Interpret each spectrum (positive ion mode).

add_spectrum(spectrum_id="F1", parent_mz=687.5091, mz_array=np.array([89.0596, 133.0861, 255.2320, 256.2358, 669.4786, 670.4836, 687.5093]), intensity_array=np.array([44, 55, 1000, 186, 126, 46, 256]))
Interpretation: Ion formula probably C35H73O12+. The selected precursor is its M+2 isotope peak. Estimated probability 0.66. tR 6.8 min.

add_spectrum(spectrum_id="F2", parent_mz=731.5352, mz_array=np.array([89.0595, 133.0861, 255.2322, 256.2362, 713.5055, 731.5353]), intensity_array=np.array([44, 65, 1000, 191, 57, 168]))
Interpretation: Ion formula probably C37H77O13+. The selected precursor is its M+2 isotope peak. Estimated probability 0.76. tR 6.8 min.

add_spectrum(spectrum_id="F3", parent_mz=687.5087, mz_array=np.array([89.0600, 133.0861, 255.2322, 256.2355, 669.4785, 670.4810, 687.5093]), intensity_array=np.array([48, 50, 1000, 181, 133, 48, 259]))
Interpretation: Likely formula C35H72O12 ([M+H]+, ion C35H73O12+). Likely class: Organooxygen compounds. The selected precursor is its M+2 isotope peak. Estimated probability 0.71. tR 6.9 min.

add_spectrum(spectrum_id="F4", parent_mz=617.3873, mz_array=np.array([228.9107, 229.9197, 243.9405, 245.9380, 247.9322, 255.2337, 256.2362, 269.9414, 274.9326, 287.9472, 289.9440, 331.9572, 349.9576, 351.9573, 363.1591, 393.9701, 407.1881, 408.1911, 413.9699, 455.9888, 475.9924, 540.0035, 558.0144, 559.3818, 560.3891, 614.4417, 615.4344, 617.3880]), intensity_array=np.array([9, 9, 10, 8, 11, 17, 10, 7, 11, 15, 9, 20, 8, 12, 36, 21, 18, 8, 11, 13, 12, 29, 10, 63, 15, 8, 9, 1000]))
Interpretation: Ion formula probably C30H58NaO11+. This scan alone may not settle the call. tR 6.9 min.

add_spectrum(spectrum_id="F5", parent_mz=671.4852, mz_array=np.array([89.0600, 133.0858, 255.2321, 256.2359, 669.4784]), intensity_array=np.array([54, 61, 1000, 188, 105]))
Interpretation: Ion formula probably C36H72KO8+. Estimated probability 0.70. tR 6.9 min.
Ranked candidates for C36H72O8 [M+K]+: CCCCCCCCCCCCCC(=O)OCCOCCOCCOCCOCCOCCOCCCCCCCCCC (in silico), p=0.17; other, p=0.83
Annotated peaks: m/z 255.2321 C16H31O2+

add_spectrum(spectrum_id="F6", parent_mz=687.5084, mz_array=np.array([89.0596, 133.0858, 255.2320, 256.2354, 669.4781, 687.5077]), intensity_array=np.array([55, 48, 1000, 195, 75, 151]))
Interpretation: Likely formula C35H72O12 ([M+H]+, ion C35H73O12+). Likely class: Organooxygen compounds. The selected precursor is its M+2 isotope peak. Estimated probability 0.71. tR 6.9 min.

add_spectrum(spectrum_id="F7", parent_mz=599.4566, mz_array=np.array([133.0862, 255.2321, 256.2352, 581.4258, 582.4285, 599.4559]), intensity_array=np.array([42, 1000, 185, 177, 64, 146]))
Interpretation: Ion formula probably C31H65O10+. The selected precursor is its M+2 isotope peak. Estimated probability 0.64. tR 6.9 min.

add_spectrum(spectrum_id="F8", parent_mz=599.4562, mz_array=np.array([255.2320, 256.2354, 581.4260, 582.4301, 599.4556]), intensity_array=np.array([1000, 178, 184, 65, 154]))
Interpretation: Ion formula probably C31H65O10+. The selected precursor is its M+2 isotope peak. Estimated probability 0.68. tR 6.9 min.

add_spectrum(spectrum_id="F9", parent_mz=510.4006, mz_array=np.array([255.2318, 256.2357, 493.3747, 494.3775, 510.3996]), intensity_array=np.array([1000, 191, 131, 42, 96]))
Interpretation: Tentatively CCCCCCCCCCCCCC(=O)OCCOCCOCCOCCOCCOCCO or a related isomer (C26H52O8, [M+NH4]+). Likely class: Fatty Acyls. Estimated probability 0.60. tR 6.9 min.
Ranked candidates for C26H52O8 [M+NH4]+: CCCCCCCCCCCCCC(=O)OCCOCCOCCOCCOCCOCCO, p=0.60; other, p=0.40
Annotated peaks: m/z 255.2318 C16H31O2+; m/z 493.3747 C26H53O8+ (loss of NH3); m/z 510.3996 C26H56NO8+ (precursor)

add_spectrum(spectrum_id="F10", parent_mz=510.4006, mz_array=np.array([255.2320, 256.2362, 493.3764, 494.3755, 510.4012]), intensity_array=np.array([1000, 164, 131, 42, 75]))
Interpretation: Tentatively CCCCCCCCCCCCCC(=O)OCCOCCOCCOCCOCCOCCO or a related isomer (C26H52O8, [M+NH4]+). Likely class: Fatty Acyls. Estimated probability 0.60. tR 7.0 min.
Ranked candidates for C26H52O8 [M+NH4]+: CCCCCCCCCCCCCC(=O)OCCOCCOCCOCCOCCOCCO, p=0.60; other, p=0.40
Annotated peaks: m/z 255.2320 C16H31O2+; m/z 510.4012 C26H56NO8+ (precursor)

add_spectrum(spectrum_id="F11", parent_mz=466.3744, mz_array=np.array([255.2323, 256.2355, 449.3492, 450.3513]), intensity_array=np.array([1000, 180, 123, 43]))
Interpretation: Tentatively CCCCCCCCCCCCCC(=O)OCCOCCOCCOCCOCCO or a related isomer (C24H48O7, [M+NH4]+). Likely class: Fatty Acyls. Estimated probability 0.67. tR 7.0 min.
Ranked candidates for C24H48O7 [M+NH4]+: CCCCCCCCCCCCCC(=O)OCCOCCOCCOCCOCCO, p=0.67; other, p=0.33
Annotated peaks: m/z 255.2323 C16H31O2+; m/z 449.3492 C24H49O7+ (loss of NH3)

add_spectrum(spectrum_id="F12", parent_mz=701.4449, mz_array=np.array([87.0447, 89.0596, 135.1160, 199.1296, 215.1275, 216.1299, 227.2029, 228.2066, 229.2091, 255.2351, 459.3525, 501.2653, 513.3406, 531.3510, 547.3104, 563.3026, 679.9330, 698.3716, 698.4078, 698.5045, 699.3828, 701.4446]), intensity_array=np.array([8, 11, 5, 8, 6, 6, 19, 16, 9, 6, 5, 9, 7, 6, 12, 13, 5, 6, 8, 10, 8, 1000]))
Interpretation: Likely formula C35H66O12 ([M+Na]+, ion C35H66NaO12+). Another ion of the same compound would help confirm this. Estimated probability 0.83. tR 7.0 min.
Annotated peaks: m/z 87.0447 C4H7O2+; m/z 89.0596 C4H9O2+; m/z 135.1160 C10H15+; m/z 199.1296 C9H20NaO3+; m/z 215.1275 C11H19O4+; m/z 501.2653 C23H42NaO10+; m/z 701.4446 C35H66NaO12+ (precursor)

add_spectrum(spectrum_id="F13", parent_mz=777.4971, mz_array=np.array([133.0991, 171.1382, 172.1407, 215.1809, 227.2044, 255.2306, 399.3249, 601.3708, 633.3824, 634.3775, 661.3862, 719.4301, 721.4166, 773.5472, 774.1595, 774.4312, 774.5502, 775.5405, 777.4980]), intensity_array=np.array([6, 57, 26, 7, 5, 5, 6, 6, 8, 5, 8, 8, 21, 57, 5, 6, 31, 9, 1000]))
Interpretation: Ion formula probably C38H74NaO14+. tR 7.0 min.

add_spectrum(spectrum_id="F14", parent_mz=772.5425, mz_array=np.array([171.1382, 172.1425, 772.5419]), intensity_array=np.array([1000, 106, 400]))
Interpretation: [M+NH4]+ of C38H74O14, probably CCCCCCCC(=O)OCCOCCOCCOCCOCCOCCOCCOCCOCCOCCOCCOC(=O)CCCCCCC. Likely class: Glycerolipids. Estimated probability 0.72. tR 7.0 min.
Ranked candidates for C38H74O14 [M+NH4]+: CCCCCCCC(=O)OCCOCCOCCOCCOCCOCCOCCOCCOCCOCCOCCOC(=O)CCCCCCC, p=0.72; CCCCCCCC(=O)OCCOCCOCCOCCOCCOCCOCCOCCOCCOCCOCCOC(=O)C(CC)CCCC, p=0.06; CCCCC(CC)C(=O)OCCOCCOCCOCCOCCOCCOCCOCCOCCOCCOCCOC(=O)C(CC)CCCC, p=0.04; other, p=0.18
Annotated peaks: m/z 171.1382 C10H19O2+; m/z 772.5419 C38H78NO14+ (precursor)

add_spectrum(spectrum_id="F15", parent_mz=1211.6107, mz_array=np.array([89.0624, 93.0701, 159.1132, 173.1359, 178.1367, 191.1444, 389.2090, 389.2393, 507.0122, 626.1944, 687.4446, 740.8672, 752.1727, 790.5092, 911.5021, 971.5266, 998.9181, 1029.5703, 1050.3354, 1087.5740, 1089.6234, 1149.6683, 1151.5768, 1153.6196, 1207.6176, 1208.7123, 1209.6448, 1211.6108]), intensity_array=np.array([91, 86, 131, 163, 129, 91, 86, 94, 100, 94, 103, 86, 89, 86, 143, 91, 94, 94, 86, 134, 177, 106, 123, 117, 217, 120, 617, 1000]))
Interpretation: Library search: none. No formula scored well. Low-mass fragments fit 93.0701 C7H9+. tR 7.0 min.

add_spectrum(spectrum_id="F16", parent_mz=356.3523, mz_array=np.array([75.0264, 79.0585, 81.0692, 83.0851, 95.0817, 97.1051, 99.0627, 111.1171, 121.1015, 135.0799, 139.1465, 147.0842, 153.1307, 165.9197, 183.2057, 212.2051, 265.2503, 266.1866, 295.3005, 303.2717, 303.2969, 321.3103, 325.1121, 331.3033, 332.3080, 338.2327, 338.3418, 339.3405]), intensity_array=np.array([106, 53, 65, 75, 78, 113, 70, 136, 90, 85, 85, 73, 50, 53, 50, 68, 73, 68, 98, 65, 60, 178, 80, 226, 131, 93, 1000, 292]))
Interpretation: Likely formula C22H45NO2 ([M+H]+, ion C22H46NO2+). Estimated probability 0.88. tR 7.1 min.
Annotated peaks: m/z 81.0692 C6H9+; m/z 83.0851 C6H11+; m/z 111.1171 C8H15+; m/z 121.1015 C9H13+; m/z 295.3005 C20H39O+ (loss of C2H7NO); m/z 338.3418 C22H44NO+ (loss of H2O)

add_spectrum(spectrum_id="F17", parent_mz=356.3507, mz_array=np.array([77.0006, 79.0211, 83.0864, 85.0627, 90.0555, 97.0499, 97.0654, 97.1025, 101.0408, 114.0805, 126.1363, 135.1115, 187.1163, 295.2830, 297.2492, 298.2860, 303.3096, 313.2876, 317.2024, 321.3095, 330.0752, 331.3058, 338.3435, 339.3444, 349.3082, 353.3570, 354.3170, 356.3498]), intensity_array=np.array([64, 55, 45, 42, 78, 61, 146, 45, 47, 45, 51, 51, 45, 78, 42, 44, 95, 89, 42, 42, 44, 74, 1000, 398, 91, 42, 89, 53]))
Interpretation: Ion formula probably C22H46NO2+. This scan alone may not settle the call. tR 7.1 min.

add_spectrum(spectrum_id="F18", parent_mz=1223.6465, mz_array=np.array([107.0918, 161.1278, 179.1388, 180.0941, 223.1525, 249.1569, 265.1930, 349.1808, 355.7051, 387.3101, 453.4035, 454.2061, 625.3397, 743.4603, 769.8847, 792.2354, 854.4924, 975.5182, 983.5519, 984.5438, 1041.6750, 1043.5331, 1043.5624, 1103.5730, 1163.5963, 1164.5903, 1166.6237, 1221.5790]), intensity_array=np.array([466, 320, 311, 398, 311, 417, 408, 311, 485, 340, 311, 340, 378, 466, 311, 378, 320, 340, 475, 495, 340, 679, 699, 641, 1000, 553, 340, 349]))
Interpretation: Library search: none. No formula scored well. tR 7.1 min.

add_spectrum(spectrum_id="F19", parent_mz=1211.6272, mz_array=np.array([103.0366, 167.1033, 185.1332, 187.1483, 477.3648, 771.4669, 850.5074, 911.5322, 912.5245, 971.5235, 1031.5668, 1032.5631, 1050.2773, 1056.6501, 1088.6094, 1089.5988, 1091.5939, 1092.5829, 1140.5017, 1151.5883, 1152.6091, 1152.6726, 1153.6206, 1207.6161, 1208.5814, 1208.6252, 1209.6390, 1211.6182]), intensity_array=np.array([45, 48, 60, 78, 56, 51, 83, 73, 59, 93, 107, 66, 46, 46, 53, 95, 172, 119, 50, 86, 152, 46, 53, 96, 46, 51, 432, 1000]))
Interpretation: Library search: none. No formula scored well. Precursor loses C6H12O6 to 1031.5668. tR 7.1 min.

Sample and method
Organism: Homo sapiens
Mass spectrometer: maXis
Study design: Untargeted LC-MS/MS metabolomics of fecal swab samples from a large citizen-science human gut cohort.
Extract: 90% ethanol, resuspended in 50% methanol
Clinical group: healthy
Material: feces
Data set: AmericanGut3K dataset
Repository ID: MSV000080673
